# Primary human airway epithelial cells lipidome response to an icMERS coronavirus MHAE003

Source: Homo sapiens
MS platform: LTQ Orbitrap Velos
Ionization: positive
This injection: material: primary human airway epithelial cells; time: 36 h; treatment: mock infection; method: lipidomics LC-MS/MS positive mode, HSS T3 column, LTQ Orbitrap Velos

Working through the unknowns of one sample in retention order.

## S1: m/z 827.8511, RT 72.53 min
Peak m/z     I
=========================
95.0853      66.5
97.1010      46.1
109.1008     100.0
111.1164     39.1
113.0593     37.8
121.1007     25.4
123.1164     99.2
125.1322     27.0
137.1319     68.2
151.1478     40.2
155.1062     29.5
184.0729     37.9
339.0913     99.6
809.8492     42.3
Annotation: Fragments with one fitting formula: 151.1478 C11H19+, 137.1319 C10H17+, 125.1322 C9H17+, 123.1164 C9H15+, 121.1007 C9H13+, 111.1164 C8H15+, 109.1008 C8H13+, 97.1010 C7H13+, 95.0853 C7H11+.

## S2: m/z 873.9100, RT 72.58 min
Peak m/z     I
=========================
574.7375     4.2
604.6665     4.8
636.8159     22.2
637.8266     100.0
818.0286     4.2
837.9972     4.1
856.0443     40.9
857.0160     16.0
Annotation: Ion formula probably C58H117N2O2+. Another ion of the same compound would help confirm this.

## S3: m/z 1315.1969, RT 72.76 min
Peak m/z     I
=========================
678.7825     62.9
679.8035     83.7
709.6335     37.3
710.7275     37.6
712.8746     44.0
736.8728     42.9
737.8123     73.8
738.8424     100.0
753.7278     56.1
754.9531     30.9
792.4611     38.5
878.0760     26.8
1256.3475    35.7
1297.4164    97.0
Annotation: Ion formula probably C90H156NO4+. Another ion of the same compound would help confirm this. Some main peaks are unassigned, so the spectrum may be mixed.

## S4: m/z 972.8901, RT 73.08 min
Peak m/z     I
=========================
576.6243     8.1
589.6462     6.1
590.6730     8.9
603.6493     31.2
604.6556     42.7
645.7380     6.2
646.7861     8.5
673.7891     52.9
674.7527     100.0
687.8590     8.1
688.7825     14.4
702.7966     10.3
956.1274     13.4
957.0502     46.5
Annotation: Ion formula probably C62H118NO6+.

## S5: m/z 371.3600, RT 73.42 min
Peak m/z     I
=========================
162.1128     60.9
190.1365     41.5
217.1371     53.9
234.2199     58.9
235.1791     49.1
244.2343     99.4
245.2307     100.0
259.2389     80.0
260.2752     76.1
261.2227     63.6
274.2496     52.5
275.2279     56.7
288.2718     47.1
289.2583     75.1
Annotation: Fragments with one fitting formula: 162.1128 C7H16NO3+.

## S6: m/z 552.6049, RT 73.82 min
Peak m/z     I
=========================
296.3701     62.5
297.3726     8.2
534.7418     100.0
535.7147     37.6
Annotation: Ion formula probably C37H78NO+. A better scan would help confirm this.

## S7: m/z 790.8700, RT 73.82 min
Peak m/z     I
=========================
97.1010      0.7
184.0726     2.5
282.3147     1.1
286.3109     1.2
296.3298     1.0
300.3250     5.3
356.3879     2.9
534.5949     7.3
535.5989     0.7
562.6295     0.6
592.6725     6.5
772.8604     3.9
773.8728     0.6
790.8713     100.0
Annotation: Losses from the precursor: H2O to 772.8604. Fragments with one fitting formula: 97.1010 C7H13+.

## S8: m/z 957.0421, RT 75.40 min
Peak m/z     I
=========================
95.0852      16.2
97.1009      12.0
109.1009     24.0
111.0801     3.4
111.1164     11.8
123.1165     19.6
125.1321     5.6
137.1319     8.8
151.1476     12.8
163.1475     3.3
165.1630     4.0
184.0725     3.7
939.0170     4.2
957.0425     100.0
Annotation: Fragments with one fitting formula: 165.1630 C12H21+, 163.1475 C12H19+, 151.1476 C11H19+, 137.1319 C10H17+, 125.1321 C9H17+, 123.1165 C9H15+, 111.1164 C8H15+, 109.1009 C8H13+, 97.1009 C7H13+, 95.0852 C7H11+.

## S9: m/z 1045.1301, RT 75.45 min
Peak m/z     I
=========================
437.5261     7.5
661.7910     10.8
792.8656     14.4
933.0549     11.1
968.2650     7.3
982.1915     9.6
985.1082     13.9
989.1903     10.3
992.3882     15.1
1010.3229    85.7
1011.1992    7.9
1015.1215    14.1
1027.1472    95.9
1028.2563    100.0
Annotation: Losses from the precursor: CH2O to 1015.1215, C2H4O2 to 985.1082.

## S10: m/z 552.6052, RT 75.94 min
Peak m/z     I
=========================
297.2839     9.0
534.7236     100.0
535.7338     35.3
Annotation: Ion formula probably C37H78NO+.

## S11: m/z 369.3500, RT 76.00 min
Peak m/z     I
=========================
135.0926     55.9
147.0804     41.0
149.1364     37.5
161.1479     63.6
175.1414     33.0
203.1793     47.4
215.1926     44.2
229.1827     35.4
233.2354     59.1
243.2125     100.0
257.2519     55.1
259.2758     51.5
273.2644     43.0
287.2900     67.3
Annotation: Ion formula probably C27H45+. Some main peaks are unassigned, so the spectrum may be mixed.

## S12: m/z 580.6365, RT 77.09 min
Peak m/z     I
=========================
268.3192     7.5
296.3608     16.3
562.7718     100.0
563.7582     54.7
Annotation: Ion formula probably C39H82NO+.

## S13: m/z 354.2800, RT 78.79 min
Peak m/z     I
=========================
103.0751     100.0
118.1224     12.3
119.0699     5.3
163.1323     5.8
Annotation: Fragments with one fitting formula: 163.1323 C8H19O3+, 119.0699 C5H11O3+, 118.1224 C6H16NO+.

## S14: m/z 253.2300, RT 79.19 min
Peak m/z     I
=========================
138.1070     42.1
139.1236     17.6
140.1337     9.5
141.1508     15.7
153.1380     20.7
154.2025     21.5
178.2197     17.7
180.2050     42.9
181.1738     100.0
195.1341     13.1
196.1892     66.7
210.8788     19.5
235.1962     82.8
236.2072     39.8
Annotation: Fragments with one fitting formula: 139.1236 C8H15N2+.

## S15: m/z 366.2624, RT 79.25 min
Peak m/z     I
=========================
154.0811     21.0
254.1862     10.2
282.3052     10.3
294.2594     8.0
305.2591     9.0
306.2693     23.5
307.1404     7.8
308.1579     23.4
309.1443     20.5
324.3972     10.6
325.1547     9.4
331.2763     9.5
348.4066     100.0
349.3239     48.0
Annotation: Ion formula probably C21H36NO4+. Some main peaks are unassigned, so the spectrum may be mixed.
